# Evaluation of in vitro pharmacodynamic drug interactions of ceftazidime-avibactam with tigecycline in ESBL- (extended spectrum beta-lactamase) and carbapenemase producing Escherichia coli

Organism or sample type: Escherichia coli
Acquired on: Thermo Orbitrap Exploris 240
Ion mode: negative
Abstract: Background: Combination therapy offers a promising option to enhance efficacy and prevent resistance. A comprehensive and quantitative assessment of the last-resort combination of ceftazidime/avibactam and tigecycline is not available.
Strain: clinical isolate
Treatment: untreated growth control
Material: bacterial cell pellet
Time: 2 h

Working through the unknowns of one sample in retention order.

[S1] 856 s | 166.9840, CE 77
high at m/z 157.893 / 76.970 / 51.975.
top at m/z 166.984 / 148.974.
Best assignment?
Ion formula probably C4H7O3S2-. A better scan would help confirm this. Estimated probability 0.85.
Fragment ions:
- 166.984 C4H7O3S2- (precursor)
- 148.974 C4H5O2S2- (loss of H2O)
- 76.970 CHO2S- (loss of C3H6OS)

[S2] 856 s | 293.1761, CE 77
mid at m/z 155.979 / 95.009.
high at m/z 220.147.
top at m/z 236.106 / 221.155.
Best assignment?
Candidate ion formulas, none certain: C17H25O4- 0.87.

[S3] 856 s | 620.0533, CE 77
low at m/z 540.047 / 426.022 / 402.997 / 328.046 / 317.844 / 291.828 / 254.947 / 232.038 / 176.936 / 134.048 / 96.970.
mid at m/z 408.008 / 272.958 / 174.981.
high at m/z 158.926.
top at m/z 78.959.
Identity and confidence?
Tentatively CC(=O)NC1C(OP(=O)(O)OP(=O)(O)OCC2OC(n3ccc(=O)[nH]c3=O)C(O)C2O)OC(C(=O)O)C(O)C1O (C17H25N3O18P2, [M-H]-). Estimated probability 0.65.
Fragment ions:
- 174.981 C5H4O5P-
- 78.959 O3P-
Structure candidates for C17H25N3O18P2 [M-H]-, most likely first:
- CC(=O)NC1C(OP(=O)(O)OP(=O)(O)OCC2OC(n3ccc(=O)[nH]c3=O)C(O)C2O)OC(C(=O)O)C(O)C1O, p=65%
- CC(=O)NC1C(O)OC(C(=O)OP(=O)(O)OP(=O)(O)OCC2OC(n3ccc(=O)[nH]c3=O)C(O)C2O)C(O)C1O, p=5%
- CC(=O)NC1C(O)OC(C(=O)OC2C(COP(=O)(O)OP(=O)(O)O)OC(n3ccc(=O)[nH]c3=O)C2O)C(O)C1O, p=4%
- something else, p=26%

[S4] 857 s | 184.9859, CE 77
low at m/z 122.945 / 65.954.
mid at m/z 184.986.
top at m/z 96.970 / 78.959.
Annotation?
Tentatively 3-phosphoglyceric acid, O=C(O)C(O)COP(=O)(O)O or a related isomer (C3H7O7P, [M-H]-). Estimated probability 0.52.
Fragment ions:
- 184.986 C3H6O7P- (precursor)
- 96.970 H2O4P- (loss of C3H4O3)
- 78.959 O3P- (loss of C3H6O4)
Structure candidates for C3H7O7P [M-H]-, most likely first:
- 3-phosphoglyceric acid, O=C(O)C(O)COP(=O)(O)O, p=41%
- 2-phosphoglyceric acid, O=C(O)C(CO)OP(=O)(O)O, p=13%
- something else, p=46%

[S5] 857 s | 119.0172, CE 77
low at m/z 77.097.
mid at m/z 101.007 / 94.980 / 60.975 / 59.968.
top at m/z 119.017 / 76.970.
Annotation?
Ion formula probably C4H7O2S-. Estimated probability 0.51.
Fragment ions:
- 119.017 C4H7O2S- (precursor)
- 101.007 C4H5OS- (loss of H2O)
- 76.970 CHO2S- (loss of C3H6)
- 60.975 CHOS- (loss of C3H6O)

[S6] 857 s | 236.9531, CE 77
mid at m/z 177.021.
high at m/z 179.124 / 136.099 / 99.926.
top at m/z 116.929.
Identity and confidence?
Reads as inorganic or metal-containing ion. A better scan would help confirm this. Estimated probability 0.78.

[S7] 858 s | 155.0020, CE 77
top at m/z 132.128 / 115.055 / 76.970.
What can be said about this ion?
Ion formula probably C3H7O5S-.

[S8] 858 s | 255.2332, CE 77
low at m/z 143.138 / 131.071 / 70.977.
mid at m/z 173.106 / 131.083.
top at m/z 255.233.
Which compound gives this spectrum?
Ion formula probably C16H31O2-.

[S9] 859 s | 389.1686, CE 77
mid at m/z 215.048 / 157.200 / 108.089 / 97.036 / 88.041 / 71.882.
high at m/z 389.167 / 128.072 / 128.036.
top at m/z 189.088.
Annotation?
Likely alanyl-gamma-glutamyl-meso-diaminopimelic acid, CC(N)C(=O)NC(CCC(=O)NC(CCCC(N)C(=O)O)C(=O)O)C(=O)O or a close isomer (C15H26N4O8, [M-H]-). A better scan would help confirm this. Estimated probability 0.70.
Fragment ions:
- 389.167 C15H25N4O8- (precursor)
- 189.088 C7H13N2O4-
- 128.072 C6H10NO2-
- 128.036 C5H6NO3-
- 88.041 C3H6NO2-
Structure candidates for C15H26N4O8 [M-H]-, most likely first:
- alanyl-gamma-glutamyl-meso-diaminopimelic acid, CC(N)C(=O)NC(CCC(=O)NC(CCCC(N)C(=O)O)C(=O)O)C(=O)O, p=70%
- CC(N)C(=O)NC(CCC(=O)O)C(=O)NC(CCCC(N)C(=O)O)C(=O)O, p=5%
- something else, p=25%

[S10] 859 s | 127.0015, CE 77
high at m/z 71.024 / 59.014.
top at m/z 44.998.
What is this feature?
Likely salt cluster ion: C3H4O4Na-. A better scan would help confirm this. Estimated probability 0.94.

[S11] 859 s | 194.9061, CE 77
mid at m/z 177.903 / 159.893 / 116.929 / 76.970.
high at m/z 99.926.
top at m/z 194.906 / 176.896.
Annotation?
Reads as inorganic or metal-containing ion. Estimated probability 0.80.

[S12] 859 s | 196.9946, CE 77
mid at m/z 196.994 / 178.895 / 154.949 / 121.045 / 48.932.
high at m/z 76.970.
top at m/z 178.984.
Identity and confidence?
Reads as inorganic or metal-containing ion. Estimated probability 0.80.

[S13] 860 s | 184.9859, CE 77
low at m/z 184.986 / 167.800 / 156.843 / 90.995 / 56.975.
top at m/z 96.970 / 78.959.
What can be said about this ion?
Tentatively 2-phosphoglyceric acid, O=C(O)C(CO)OP(=O)(O)O or a related isomer (C3H7O7P, [M-H]-). Estimated probability 0.50.
Fragment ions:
- 184.986 C3H6O7P- (precursor)
- 96.970 H2O4P- (loss of C3H4O3)
- 78.959 O3P- (loss of C3H6O4)
Structure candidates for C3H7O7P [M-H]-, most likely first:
- 3-phosphoglyceric acid, O=C(O)C(O)COP(=O)(O)O, p=30%
- 2-phosphoglyceric acid, O=C(O)C(CO)OP(=O)(O)O, p=30%
- phosphono 2,3-dihydroxypropanoate, O=C(OP(=O)(O)O)C(O)CO, p=7%
- something else, p=33%

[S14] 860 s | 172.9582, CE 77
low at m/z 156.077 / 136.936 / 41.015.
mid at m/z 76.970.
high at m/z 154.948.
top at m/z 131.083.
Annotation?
Precursor loses H2O to 154.948. The spectrum may be mixed.

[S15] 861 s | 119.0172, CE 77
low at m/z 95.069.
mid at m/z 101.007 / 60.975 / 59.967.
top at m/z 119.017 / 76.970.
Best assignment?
Ion formula probably C4H7O2S-. Estimated probability 0.51.
Fragment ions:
- 119.017 C4H7O2S- (precursor)
- 101.007 C4H5OS- (loss of H2O)
- 76.970 CHO2S- (loss of C3H6)
- 60.975 CHOS- (loss of C3H6O)

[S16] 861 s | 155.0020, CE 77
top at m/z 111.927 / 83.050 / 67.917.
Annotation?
Ion formula probably C3H7O5S-. A better scan would help confirm this.

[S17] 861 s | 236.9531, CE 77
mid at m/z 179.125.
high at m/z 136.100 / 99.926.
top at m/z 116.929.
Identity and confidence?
Reads as inorganic or metal-containing ion. A better scan would help confirm this. Estimated probability 0.78.

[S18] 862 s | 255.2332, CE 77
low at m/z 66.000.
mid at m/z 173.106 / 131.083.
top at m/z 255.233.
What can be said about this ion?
Ion formula probably C16H31O2-.

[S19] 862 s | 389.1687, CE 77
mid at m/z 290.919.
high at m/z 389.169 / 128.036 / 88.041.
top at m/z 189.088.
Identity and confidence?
Tentatively alanyl-gamma-glutamyl-meso-diaminopimelic acid, CC(N)C(=O)NC(CCC(=O)NC(CCCC(N)C(=O)O)C(=O)O)C(=O)O or a related isomer (C15H26N4O8, [M-H]-). A better scan would help confirm this. Estimated probability 0.64.
Fragment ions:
- 389.169 C15H25N4O8- (precursor)
- 189.088 C7H13N2O4-
- 128.036 C5H6NO3-
- 88.041 C3H6NO2-
Structure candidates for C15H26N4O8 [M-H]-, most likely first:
- alanyl-gamma-glutamyl-meso-diaminopimelic acid, CC(N)C(=O)NC(CCC(=O)NC(CCCC(N)C(=O)O)C(=O)O)C(=O)O, p=64%
- something else, p=36%
